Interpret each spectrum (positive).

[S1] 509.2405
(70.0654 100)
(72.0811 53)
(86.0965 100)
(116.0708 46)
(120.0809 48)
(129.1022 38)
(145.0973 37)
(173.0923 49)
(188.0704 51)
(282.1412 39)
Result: Fragments with one fitting formula: 116.0708 C5H10NO2+, 86.0965 C5H12N+, 72.0811 C4H10N+, 70.0654 C4H8N+. Commonly read as 86.0965 (leucine or isoleucine immonium), 70.0654 (proline immonium), though other structures fit. RT 1.1 min.

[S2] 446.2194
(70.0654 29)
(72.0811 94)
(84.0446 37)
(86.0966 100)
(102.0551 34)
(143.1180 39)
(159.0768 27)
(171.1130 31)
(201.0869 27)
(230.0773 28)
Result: Fragments with one fitting formula: 102.0551 C4H8NO2+, 86.0966 C5H12N+, 84.0446 C4H6NO+, 72.0811 C4H10N+, 70.0654 C4H8N+. Commonly read as 86.0966 (leucine or isoleucine immonium), 84.0446 (glutamate or glutamine fragment), 70.0654 (proline immonium), though other structures fit. RT 1.1 min.

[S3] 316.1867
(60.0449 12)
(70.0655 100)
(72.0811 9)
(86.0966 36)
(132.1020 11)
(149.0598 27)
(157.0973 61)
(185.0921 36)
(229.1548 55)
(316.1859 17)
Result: Tentatively Ser-Pro-Ile, CCC(C)C(NC(=O)C1CCCN1C(=O)C(N)CO)C(=O)O or a related isomer (C14H25N3O5, [M+H]+). Confidence 0.53. RT 1.1 min.
Peaks:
316.1859: C14H26N3O5+ (precursor)
229.1548: C11H21N2O3+
185.0921: C8H13N2O3+
157.0973: C7H13N2O2+
149.0598: C9H9O2+
132.1020: C6H14NO2+
86.0966: C5H12N+
72.0811: C4H10N+
70.0655: C4H8N+
60.0449: C2H6NO+
Structure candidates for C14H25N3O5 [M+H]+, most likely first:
Ser-Pro-Ile, CCC(C)C(NC(=O)C1CCCN1C(=O)C(N)CO)C(=O)O: 0.53
Ser-Pro-Leu, CC(C)CC(NC(=O)C1CCCN1C(=O)C(N)CO)C(=O)O: 0.10
other: 0.37

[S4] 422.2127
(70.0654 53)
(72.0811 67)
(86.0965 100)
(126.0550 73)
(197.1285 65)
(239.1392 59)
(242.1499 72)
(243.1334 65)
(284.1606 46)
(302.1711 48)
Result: Tentative composition C17H32N3O9+. Another ion of the same compound would help confirm this. Confidence 0.82. RT 1.1 min.
Peaks:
302.1711: C13H24N3O5+
284.1606: C13H22N3O4+
243.1334: C11H19N2O4+
242.1499: C11H20N3O3+
239.1392: C12H19N2O3+
197.1285: C10H17N2O2+
126.0550: C6H8NO2+
86.0965: C5H12N+
72.0811: C4H10N+
70.0654: C4H8N+

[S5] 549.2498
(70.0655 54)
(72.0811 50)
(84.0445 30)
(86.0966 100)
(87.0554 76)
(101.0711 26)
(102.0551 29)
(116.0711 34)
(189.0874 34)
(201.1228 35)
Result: Fragments with one fitting formula: 116.0711 C5H10NO2+, 102.0551 C4H8NO2+, 101.0711 C4H9N2O+, 87.0554 C3H7N2O+, 86.0966 C5H12N+, 84.0445 C4H6NO+, 72.0811 C4H10N+, 70.0655 C4H8N+. Commonly read as 86.0966 (leucine or isoleucine immonium), 84.0445 (glutamate or glutamine fragment), 70.0655 (proline immonium), though other structures fit. Candidate ion formulas, none certain: C20H41N2O15+ 0.20. RT 1.1 min.

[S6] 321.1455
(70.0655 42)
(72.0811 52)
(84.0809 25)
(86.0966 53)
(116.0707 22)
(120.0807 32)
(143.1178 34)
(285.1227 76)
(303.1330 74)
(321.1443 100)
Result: Tentative composition C16H21N2O5+. Confidence 0.74. RT 1.2 min.
Peaks:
321.1443: C16H21N2O5+ (precursor)
303.1330: C16H19N2O4+
285.1227: C16H17N2O3+
143.1178: C7H15N2O+
116.0707: C5H10NO2+
86.0966: C5H12N+
84.0809: C5H10N+
72.0811: C4H10N+
70.0655: C4H8N+

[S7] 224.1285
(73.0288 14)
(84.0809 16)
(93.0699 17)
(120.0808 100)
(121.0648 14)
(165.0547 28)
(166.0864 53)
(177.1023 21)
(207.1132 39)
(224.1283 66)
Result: Ion formula C12H18NO3+; adduct and structure open. This scan alone may not settle the call. Confidence 0.97. RT 1.2 min.
Peaks:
224.1283: C12H18NO3+ (precursor)
166.0864: C9H12NO2+
165.0547: C9H9O3+
121.0648: C8H9O+
93.0699: C7H9+
84.0809: C5H10N+
73.0288: C3H5O2+

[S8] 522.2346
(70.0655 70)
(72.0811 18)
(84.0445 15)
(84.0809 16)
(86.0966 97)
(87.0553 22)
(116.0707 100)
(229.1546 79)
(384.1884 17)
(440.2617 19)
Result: Fragments with one fitting formula: 116.0707 C5H10NO2+, 87.0553 C3H7N2O+, 86.0966 C5H12N+, 84.0809 C5H10N+, 84.0445 C4H6NO+, 72.0811 C4H10N+, 70.0655 C4H8N+. Commonly read as 84.0809 (lysine or pipecolate immonium), 70.0655 (proline immonium), though other structures fit. RT 1.2 min.

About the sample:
Species: Mus musculus
Mass spectrometer: Q Exactive
Method: C18 UHPLC, Q Exactive, positive mode
Strain: C57BL/6N
Material: feces
Data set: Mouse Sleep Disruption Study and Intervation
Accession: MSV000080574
